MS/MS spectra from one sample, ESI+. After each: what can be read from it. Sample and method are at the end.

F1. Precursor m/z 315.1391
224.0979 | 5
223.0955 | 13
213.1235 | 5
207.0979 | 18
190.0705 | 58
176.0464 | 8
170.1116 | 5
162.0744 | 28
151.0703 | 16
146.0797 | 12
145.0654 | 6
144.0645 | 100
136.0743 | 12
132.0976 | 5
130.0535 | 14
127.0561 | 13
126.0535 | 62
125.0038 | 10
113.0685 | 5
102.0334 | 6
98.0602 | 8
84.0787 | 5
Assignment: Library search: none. Formula: undetermined. Low-mass fragments fit 146.0797 C6H12NO3+, 102.0334 C7H4N+. tR 0.8 min.

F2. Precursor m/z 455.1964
348.1410 | 9
304.1444 | 9
284.1382 | 14
256.1441 | 12
255.1028 | 9 "C13H19O3S+"
254.0939 | 32 "C11H16N3O2S+"
239.0819 | 18
236.0345 | 13
222.1204 | 12 "C11H16N3O2+"
211.0869 | 17 "C10H15N2OS+"
175.0300 | 9 "C9H7N2S+"
170.0621 | 12 "C8H12NOS+"
153.0339 | 14
145.0414 | 100 "C5H9N2OS+"
138.0892 | 20 "C8H12NO+"
135.0919 | 16
125.0036 | 49 "C6H5OS+"
124.0745 | 22 "C7H10NO+"
113.0699 | 11 "C5H9N2O+"
110.0945 | 14 "C7H12N+"
95.0483 | 14 "C6H7O+"
86.0963 | 9 "C5H12N+"
Assignment: Tentative composition C20H31N4O6S+. tR 0.9 min.

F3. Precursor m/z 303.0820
188.0691 | 25 "C11H10NO2+ loss of CH9NOS2"
165.9763 | 5 "C7H4NS2+ loss of C5H15NO3"
164.9872 | 5
163.9828 | 100 "C4H6NO2S2+ loss of C8H13NO"
159.0847 | 8
146.0587 | 10 "C9H8NO+ loss of C3H11NO2S2"
142.0485 | 5 "C6H8NO3+ loss of C6H11NS2"
130.0629 | 6 "C9H8N+ loss of C3H11NO3S2"
128.0712 | 5
121.9881 | 10 "C2H4NO3S+ loss of C10H15NS"
119.9918 | 63 "C3H6NS2+ loss of C9H13NO3"
117.9760 | 27 "C3H4NS2+ loss of C9H15NO3"
114.0532 | 10 "C5H8NO2+ loss of C7H11NOS2"
95.0489 | 6 "C6H7O+"
92.9808 | 15 "C2H5S2+"
91.0556 | 4 "C4H11S+"
84.9570 | 4
Assignment: Tentative composition C12H19N2O3S2+. tR 1.5 min.

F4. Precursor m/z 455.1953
348.1344 | 7 "C17H22N3O3S+ loss of C3H9NO3"
284.1418 | 17
256.1464 | 7
255.1003 | 6
254.0929 | 47 "C11H16N3O2S+"
239.0846 | 17
211.0864 | 7
210.1038 | 14 "C10H16N3S+"
194.0928 | 5
179.0772 | 6
178.1302 | 7
170.0602 | 10
167.0622 | 10 "C8H11N2S+"
153.0358 | 21 "C8H9OS+"
147.0371 | 6 "C4H7N2O4+"
146.0426 | 8
145.0409 | 100 "C5H9N2OS+"
138.0886 | 24
125.0029 | 48
124.0734 | 22 "C7H10NO+"
113.0696 | 15 "C5H9N2O+"
110.0946 | 15 "C7H12N+"
Assignment: Tentative composition C20H31N4O6S+. tR 1.7 min.

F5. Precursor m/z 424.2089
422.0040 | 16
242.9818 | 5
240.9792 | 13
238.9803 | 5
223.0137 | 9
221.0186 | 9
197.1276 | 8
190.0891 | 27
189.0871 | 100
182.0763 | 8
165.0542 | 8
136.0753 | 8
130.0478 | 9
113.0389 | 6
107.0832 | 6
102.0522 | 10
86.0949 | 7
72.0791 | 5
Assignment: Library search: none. Formula: undetermined. Low-mass fragments fit 102.0522 C4H8NO2+, 86.0949 C5H12N+, 72.0791 C4H10N+. tR 2.4 min.

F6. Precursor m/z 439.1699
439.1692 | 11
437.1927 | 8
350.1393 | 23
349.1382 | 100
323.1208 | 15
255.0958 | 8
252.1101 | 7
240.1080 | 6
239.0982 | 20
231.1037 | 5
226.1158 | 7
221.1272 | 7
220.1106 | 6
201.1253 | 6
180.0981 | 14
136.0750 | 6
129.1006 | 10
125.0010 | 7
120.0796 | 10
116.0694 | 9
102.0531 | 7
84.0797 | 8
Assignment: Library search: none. Formula: undetermined. Low-mass fragments fit 116.0694 C5H10NO2+, 102.0531 C4H8NO2+, 84.0797 C5H10N+. tR 2.7 min.

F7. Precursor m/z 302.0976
300.1559 | 3
255.1324 | 7
192.1026 | 6
191.1033 | 58
186.0835 | 2
175.0686 | 3
174.0747 | 8 "C7H12NO4+ loss of C7H5NaO"
164.9953 | 8
164.0928 | 2
164.0017 | 3
163.0766 | 3
162.9978 | 100 "C6H4NaO4+ loss of C8H13NO"
150.0639 | 11
136.0728 | 3
134.0457 | 6
125.0015 | 3
110.0702 | 3
103.0536 | 2
94.9784 | 5
92.9809 | 29 "CHO5+"
86.0966 | 4
84.0791 | 4 "C5H10N+"
Assignment: Tentative composition C14H17NNaO5+. Another ion of the same compound would help confirm this. tR 2.8 min.

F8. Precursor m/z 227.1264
164.1044 | 25
163.1093 | 24 "C11H15O+ loss of CH2O2 + H2O"
161.0951 | 21 "C11H13O+ loss of CH6O3"
151.1080 | 18
149.0941 | 20 "C10H13O+ loss of C2H6O3"
145.0983 | 10 "C11H13+ loss of CH6O4"
137.0942 | 57 "C9H13O+ loss of C3H6O3"
133.0994 | 67 "C10H13+ loss of C2H6O4"
131.0833 | 19 "C10H11+ loss of C2H8O4"
121.0986 | 61 "C9H13+ loss of C3H6O4"
120.0856 | 19
119.0841 | 100 "C9H11+ loss of C3H8O4"
117.0685 | 18 "C9H9+ loss of C3H10O4"
109.0992 | 13 "C8H13+ loss of C4H6O4"
109.0624 | 13 "C7H9O+ loss of C5H10O3"
107.0838 | 23 "C8H11+ loss of C4H8O4"
105.0681 | 36 "C8H9+ loss of C4H10O4"
95.0474 | 14 "C6H7O+ loss of C6H12O3"
93.0676 | 12 "C7H9+ loss of C5H10O4"
91.0521 | 70 "C7H7+ loss of C5H12O4"
81.0690 | 11 "C6H9+ loss of C6H10O4"
79.0521 | 13 "C6H7+ loss of C6H12O4"
Assignment: C12H19O4+; most likely C12H18O4 as [M+H]+. No structure assigned. tR 2.9 min.

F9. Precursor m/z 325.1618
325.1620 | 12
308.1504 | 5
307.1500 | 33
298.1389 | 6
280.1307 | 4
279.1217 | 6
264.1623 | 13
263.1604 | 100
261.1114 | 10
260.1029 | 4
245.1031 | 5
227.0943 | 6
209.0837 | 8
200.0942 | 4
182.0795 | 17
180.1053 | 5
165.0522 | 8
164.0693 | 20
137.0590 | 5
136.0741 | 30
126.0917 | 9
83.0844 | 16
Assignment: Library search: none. Tentative formulas, best first: C18H21N4O2+ 0.11; C11H26N4O5P+ 0.10. Losses from the precursor: H2O to 307.1500. Low-mass fragments fit 126.0917 C7H12NO+, 83.0844 C6H11+. tR 3.2 min.

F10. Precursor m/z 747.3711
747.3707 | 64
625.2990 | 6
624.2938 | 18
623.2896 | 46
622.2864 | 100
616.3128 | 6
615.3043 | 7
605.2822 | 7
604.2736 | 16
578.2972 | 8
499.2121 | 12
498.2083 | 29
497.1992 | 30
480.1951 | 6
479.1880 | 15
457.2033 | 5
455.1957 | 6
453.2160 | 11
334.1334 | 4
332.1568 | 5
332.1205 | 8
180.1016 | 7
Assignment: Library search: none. Tentative formulas, best first: C44H51N4O7+ 0.12. tR 4.7 min.

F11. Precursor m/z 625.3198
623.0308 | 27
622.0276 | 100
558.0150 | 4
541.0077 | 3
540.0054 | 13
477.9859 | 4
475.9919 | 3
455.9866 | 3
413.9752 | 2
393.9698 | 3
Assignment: Tentative composition C33H45N4O8+. Another ion of the same compound would help confirm this. Some main peaks are unassigned, so the spectrum may be mixed. tR 5.0 min.

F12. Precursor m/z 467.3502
467.3493 | 100 "C29H48NaO3+ (precursor)"
409.3396 | 6
201.1623 | 7 "C15H21+"
189.1633 | 8 "C14H21+"
177.1633 | 8 "C13H21+"
175.1436 | 8
173.1325 | 8 "C13H17+"
167.0934 | 6
166.0938 | 19
165.0892 | 47 "C10H13O2+"
137.0983 | 5
Assignment: C29H48NaO3+; most likely C29H48O3 as [M+Na]+. No structure assigned. Likely class: Prenol lipids. Another ion of the same compound would help confirm this. tR 7.2 min.

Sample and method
Source: Homo sapiens
Acquired on: maXis
Preparation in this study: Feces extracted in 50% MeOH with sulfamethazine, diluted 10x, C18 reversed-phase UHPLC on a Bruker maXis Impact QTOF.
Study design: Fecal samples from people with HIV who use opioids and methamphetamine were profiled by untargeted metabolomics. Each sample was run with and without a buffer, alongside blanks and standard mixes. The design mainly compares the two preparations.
Extract: 50% methanol
Clinical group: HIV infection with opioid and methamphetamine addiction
Method: C18 RP-UHPLC, Bruker maXis Impact
Treatment: no buffer
Material: feces
Dataset: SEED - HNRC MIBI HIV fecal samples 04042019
Tags: CMI, SEED, HIV, fecal, Human
